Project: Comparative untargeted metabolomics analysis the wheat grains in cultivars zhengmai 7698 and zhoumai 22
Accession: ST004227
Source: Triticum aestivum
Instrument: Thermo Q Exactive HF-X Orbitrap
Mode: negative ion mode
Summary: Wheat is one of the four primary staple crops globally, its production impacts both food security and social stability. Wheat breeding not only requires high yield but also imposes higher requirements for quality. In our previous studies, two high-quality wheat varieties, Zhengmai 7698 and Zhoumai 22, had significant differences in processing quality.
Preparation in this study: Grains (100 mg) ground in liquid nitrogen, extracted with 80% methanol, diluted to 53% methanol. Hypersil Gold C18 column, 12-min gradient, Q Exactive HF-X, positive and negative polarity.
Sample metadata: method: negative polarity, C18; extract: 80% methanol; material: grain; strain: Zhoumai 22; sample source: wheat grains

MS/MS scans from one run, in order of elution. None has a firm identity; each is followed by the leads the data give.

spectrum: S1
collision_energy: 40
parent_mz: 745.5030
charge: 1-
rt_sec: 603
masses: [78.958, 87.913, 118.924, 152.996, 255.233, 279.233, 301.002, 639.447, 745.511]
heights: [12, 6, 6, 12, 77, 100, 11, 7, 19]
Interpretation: The ion is C40H74O10P-. A better scan would help confirm this.

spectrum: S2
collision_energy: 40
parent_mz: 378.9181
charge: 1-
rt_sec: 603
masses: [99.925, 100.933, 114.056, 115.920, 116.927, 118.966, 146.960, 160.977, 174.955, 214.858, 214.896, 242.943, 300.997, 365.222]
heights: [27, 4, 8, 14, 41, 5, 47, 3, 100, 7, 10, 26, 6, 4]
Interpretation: Likely inorganic or metal-containing ion. Estimated probability 0.80. The spectrum may be mixed.

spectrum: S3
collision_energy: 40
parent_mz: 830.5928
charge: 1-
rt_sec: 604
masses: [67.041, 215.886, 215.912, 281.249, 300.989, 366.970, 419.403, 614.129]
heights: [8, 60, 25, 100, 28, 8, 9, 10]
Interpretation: Best ion formula, uncertain: C45H85NO10P-.

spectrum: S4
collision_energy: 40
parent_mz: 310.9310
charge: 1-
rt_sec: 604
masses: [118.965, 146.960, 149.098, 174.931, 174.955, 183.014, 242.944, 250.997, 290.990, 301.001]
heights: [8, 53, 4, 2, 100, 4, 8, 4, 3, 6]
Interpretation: Likely inorganic or metal-containing ion. Estimated probability 0.80.

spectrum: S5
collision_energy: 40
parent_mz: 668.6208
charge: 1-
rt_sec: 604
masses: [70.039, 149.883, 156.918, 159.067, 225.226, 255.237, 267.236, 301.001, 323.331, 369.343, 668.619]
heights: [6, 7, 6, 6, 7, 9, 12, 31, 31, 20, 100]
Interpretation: Best ion formula, uncertain: C41H82NO5-. A better scan would help confirm this.

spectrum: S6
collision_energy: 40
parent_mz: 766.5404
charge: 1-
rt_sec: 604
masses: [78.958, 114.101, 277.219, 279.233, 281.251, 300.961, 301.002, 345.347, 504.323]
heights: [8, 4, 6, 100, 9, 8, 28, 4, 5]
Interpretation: The ion is C43H77NO8P-.

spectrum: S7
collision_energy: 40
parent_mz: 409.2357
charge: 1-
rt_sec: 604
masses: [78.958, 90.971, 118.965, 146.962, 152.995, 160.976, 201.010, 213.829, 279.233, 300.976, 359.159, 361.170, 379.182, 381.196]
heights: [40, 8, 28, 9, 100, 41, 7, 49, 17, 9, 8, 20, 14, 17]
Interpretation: Probably LPA 16:0, C19H39O7P, as [M-H]-. The spectrum may be mixed.

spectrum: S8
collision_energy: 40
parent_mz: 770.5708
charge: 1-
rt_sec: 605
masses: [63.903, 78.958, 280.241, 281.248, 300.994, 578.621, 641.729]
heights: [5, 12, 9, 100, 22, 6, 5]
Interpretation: Best ion formula, uncertain: C43H81NO8P-.

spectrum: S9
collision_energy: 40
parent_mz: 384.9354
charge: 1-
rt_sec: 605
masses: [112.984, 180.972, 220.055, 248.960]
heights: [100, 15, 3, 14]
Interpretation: Reads as salt cluster ion (C6O6F9Na2-). Estimated probability 0.96.

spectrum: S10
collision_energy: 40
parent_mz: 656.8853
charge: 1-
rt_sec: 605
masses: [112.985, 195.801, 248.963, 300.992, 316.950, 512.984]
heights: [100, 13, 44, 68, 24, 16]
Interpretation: Likely inorganic or metal-containing ion. Estimated probability 0.80.

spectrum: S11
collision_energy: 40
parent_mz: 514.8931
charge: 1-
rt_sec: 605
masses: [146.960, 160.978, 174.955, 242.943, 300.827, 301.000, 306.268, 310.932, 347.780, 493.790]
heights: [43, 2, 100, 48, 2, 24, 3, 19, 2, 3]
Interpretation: Likely inorganic or metal-containing ion. A better scan would help confirm this. Estimated probability 0.78.

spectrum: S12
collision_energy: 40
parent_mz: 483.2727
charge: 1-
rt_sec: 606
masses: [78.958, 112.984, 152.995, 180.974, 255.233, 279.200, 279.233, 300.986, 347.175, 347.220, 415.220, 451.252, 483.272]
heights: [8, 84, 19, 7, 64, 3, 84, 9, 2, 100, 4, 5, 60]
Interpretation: A weak lead: LPG 16:0, C22H45O9P, [M-H]-. The spectrum may be mixed.

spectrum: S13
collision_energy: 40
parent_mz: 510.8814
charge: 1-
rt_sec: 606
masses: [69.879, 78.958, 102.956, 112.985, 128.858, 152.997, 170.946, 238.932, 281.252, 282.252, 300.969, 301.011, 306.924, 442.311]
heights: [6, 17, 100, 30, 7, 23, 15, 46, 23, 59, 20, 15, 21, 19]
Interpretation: Likely inorganic or metal-containing ion. Estimated probability 0.80.

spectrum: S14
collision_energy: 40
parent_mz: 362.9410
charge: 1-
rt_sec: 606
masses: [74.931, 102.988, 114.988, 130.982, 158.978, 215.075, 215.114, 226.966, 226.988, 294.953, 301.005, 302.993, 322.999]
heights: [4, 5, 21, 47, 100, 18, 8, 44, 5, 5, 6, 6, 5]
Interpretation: Likely inorganic or metal-containing ion. Estimated probability 0.80.

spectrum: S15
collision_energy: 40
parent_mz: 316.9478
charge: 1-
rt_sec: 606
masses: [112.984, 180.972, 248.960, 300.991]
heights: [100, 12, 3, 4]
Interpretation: Reads as salt cluster ion (C5HO6F6Na2-). Estimated probability 0.95.

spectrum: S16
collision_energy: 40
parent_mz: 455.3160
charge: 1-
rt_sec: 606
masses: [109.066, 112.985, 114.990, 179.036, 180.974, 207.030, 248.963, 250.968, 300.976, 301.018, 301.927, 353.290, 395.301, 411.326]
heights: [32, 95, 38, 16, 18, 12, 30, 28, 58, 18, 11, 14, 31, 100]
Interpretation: The ion is C29H43O4-. A better scan would help confirm this. Much of the strong signal is not assigned to this ion. The spectrum may be mixed.

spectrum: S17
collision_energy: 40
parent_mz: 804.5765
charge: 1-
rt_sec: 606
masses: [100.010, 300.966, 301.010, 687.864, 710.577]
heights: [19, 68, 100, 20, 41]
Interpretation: The ion is C43H83NO10P-.

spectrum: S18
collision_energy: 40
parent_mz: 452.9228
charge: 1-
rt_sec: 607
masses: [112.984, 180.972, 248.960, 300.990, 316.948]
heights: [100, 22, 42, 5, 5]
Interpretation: Likely inorganic or metal-containing ion. Estimated probability 0.80.

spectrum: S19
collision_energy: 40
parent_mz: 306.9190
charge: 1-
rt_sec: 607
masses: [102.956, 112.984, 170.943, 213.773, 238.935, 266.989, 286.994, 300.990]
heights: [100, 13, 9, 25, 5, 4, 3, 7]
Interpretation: Likely inorganic or metal-containing ion. Estimated probability 0.80.

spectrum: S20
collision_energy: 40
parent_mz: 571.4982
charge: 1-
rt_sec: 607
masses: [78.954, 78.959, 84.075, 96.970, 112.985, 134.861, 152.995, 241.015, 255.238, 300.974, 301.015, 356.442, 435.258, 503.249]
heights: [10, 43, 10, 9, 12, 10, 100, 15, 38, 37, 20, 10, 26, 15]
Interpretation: Best ion formula, uncertain: C34H68ClN2O2-. Another ion of the same compound would help confirm this. Much of the strong signal is not assigned to this ion.

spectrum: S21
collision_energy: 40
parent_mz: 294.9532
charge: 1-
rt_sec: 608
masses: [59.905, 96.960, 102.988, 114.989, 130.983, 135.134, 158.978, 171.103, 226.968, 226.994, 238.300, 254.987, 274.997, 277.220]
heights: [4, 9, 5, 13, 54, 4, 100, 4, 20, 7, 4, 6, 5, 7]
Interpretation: Likely inorganic or metal-containing ion. Estimated probability 0.80.

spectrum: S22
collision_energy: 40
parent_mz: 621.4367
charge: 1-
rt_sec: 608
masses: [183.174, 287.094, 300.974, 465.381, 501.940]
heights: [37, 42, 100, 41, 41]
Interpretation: The ion is C36H61O8-. A better scan would help confirm this. Much of the strong signal is not assigned to this ion.

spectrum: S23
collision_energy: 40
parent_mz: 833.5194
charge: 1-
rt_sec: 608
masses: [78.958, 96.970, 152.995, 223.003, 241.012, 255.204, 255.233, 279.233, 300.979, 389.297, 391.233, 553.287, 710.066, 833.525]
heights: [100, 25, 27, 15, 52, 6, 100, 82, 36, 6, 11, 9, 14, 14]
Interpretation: Likely formula C43H79O13P ([M-H]-, ion C43H78O13P-).

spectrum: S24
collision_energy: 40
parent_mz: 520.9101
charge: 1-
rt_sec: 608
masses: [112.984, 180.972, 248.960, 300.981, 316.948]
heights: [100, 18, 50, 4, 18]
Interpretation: Likely inorganic or metal-containing ion. Estimated probability 0.80.

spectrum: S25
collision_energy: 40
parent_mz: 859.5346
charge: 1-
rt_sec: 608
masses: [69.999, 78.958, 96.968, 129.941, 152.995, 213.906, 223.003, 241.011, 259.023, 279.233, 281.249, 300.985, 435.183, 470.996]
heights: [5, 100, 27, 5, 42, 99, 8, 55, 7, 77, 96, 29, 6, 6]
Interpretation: Likely formula C45H81O13P ([M-H]-, ion C45H80O13P-).

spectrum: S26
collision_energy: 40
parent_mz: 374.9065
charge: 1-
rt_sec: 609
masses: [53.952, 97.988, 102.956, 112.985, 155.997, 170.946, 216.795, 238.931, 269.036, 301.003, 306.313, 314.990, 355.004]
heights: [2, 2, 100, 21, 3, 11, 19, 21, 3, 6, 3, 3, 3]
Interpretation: Reads as salt cluster ion (C5H5O10ClNa5-). Estimated probability 0.97.

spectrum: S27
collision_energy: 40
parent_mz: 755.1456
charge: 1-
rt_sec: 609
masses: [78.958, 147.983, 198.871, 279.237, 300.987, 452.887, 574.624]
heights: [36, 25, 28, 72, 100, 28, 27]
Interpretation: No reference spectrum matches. Formula: undetermined.

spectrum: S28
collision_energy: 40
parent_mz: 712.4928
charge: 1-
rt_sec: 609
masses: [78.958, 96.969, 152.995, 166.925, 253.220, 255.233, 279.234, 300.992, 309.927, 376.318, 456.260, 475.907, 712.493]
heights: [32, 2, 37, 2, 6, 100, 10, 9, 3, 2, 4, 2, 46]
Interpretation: Likely formula C39H72NO8P ([M-H]-, ion C39H71NO8P-).

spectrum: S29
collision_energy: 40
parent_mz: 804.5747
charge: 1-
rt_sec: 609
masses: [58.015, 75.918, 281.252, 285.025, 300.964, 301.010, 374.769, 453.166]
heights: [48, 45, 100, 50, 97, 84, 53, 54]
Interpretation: Best ion formula, uncertain: C43H83NO10P-. Much of the strong signal is not assigned to this ion.
